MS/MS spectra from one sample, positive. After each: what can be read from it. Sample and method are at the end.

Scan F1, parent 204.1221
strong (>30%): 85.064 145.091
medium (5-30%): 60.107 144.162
Composition C9H18NO4+; not identified further. This scan alone may not settle the call. Some main peaks are unassigned, so the spectrum may be mixed. Observed at 2.0 min.

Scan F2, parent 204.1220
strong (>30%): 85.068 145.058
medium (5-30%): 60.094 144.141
Tentative composition C9H18NO4+. This scan alone may not settle the call. Some main peaks are unassigned, so the spectrum may be mixed. Observed at 2.0 min.

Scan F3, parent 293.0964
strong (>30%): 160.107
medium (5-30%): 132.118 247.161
Composition C10H17N2O8+; not identified further. This scan alone may not settle the call. Some main peaks are unassigned, so the spectrum may be mixed. Observed at 2.0 min.

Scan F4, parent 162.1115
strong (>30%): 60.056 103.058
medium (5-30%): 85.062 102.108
Tentative composition C7H16NO3+. This scan alone may not settle the call. Some main peaks are unassigned, so the spectrum may be mixed. Observed at 2.0 min.

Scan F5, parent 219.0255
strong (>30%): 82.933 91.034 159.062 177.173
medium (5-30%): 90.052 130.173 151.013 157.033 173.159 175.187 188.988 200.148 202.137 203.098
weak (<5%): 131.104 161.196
Reads as inorganic or metal-containing ion. This scan alone may not settle the call. Estimated probability 0.78. Observed at 2.0 min.

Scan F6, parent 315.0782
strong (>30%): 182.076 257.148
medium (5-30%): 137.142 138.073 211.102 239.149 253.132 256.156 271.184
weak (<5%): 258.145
Tentative composition C10H16N2NaO8+. This scan alone may not settle the call. Some main peaks are unassigned, so the spectrum may be mixed. Observed at 2.0 min.

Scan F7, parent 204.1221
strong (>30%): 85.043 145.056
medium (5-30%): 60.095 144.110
Tentative composition C9H18NO4+. This scan alone may not settle the call. Some main peaks are unassigned, so the spectrum may be mixed. Observed at 2.3 min.

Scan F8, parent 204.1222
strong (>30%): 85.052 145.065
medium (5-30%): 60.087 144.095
Tentative composition C9H18NO4+. This scan alone may not settle the call. Some main peaks are unassigned, so the spectrum may be mixed. Observed at 2.3 min.

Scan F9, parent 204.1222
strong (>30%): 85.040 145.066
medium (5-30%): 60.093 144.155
Composition C9H18NO4+; not identified further. This scan alone may not settle the call. Some main peaks are unassigned, so the spectrum may be mixed. Observed at 2.3 min.

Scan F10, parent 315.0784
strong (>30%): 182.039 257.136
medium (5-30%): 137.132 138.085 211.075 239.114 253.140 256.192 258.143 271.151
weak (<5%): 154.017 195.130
Tentative composition C10H16N2NaO8+. This scan alone may not settle the call. Some main peaks are unassigned, so the spectrum may be mixed. Observed at 2.5 min.

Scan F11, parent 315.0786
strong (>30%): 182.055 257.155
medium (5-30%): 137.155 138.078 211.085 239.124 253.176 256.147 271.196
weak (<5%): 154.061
Composition C10H16N2NaO8+; not identified further. This scan alone may not settle the call. Some main peaks are unassigned, so the spectrum may be mixed. Observed at 3.4 min.

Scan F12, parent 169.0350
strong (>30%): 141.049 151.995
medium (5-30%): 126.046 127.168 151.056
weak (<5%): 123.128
Tentative composition C5H5N4O3+. This scan alone may not settle the call. Some main peaks are unassigned, so the spectrum may be mixed. Observed at 3.8 min.

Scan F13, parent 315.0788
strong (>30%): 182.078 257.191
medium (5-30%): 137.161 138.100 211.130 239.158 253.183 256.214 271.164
Tentative composition C10H16N2NaO8+. This scan alone may not settle the call. Some main peaks are unassigned, so the spectrum may be mixed. Observed at 4.0 min.

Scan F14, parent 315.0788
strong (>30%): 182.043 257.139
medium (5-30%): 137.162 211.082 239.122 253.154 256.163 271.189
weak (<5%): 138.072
Composition C10H16N2NaO8+; not identified further. This scan alone may not settle the call. Some main peaks are unassigned, so the spectrum may be mixed. Observed at 4.5 min.

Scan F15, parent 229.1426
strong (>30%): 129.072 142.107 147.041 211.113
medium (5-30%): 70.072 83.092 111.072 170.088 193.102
Composition C12H21O4+; not identified further. This scan alone may not settle the call. Some main peaks are unassigned, so the spectrum may be mixed. Observed at 4.7 min.

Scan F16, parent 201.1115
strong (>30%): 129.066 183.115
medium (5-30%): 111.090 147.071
Tentative composition C10H17O4+. This scan alone may not settle the call. Some main peaks are unassigned, so the spectrum may be mixed. Observed at 5.0 min.

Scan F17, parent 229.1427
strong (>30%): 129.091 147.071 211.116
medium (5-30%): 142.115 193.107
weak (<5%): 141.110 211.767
Tentative composition C12H21O4+. This scan alone may not settle the call. Some main peaks are unassigned, so the spectrum may be mixed. Observed at 5.7 min.

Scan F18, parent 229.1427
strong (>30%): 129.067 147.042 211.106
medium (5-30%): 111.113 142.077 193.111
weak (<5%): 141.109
Tentative composition C12H21O4+. This scan alone may not settle the call. Some main peaks are unassigned, so the spectrum may be mixed. Observed at 6.1 min.

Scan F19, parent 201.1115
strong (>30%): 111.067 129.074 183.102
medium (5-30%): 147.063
Mass differences fit H2O to 183.102. Tentative composition C10H17O4+. This scan alone may not settle the call. Some main peaks are unassigned, so the spectrum may be mixed. Observed at 6.1 min.

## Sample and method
Species: Homo sapiens
Mass spectrometer: LTQ Orbitrap Velos (Thermo Scientific)
Material: maternal plasma
Study: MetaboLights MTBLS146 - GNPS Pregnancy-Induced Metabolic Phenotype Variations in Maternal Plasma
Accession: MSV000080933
